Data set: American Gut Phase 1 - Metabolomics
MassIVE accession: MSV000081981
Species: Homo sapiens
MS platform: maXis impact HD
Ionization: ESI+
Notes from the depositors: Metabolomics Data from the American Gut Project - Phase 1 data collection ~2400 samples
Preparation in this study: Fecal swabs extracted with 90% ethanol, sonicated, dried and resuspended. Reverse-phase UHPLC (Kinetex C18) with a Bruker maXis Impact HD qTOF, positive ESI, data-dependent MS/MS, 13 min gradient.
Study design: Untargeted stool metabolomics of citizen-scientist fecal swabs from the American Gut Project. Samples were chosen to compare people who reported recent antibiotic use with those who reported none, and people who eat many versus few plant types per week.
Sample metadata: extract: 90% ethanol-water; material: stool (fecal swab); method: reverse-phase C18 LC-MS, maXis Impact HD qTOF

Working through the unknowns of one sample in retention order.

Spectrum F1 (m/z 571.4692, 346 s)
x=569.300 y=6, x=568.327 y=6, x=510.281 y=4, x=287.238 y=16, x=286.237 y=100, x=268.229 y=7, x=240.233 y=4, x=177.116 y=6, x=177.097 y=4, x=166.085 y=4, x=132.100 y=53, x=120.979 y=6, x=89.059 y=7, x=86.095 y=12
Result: Possibly a dimer of the ion at 286.237. Low-mass fragments fit 89.059 C4H9O2+, 86.095 C5H12N+. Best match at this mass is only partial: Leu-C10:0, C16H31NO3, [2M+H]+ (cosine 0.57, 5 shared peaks).

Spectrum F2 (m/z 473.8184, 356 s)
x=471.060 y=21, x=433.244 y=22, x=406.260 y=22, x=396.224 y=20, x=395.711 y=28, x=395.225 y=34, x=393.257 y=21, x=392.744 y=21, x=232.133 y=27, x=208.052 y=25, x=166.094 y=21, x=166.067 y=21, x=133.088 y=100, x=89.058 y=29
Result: Low-mass fragments fit 89.058 C4H9O2+.

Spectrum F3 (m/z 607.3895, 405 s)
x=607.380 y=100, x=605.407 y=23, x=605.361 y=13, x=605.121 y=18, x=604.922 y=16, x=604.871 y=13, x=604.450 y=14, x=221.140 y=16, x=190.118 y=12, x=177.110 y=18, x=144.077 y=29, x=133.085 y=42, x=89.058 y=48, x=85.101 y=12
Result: Low-mass fragments fit 85.101 C6H13+.

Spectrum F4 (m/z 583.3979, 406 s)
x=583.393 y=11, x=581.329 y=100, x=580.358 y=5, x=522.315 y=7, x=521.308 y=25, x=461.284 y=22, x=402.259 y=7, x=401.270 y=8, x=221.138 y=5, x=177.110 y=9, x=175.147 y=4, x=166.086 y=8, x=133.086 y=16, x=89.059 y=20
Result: Low-mass fragments fit 166.086 C9H12NO2+, 133.086 C6H13O3+, 89.059 C4H9O2+.

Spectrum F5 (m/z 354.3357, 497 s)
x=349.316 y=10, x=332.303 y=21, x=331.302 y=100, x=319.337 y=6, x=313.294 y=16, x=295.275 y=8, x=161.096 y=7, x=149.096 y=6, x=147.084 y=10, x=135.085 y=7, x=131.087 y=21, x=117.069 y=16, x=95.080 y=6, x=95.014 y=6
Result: Low-mass fragments fit 149.096 C10H13O+, 117.069 C9H9+.
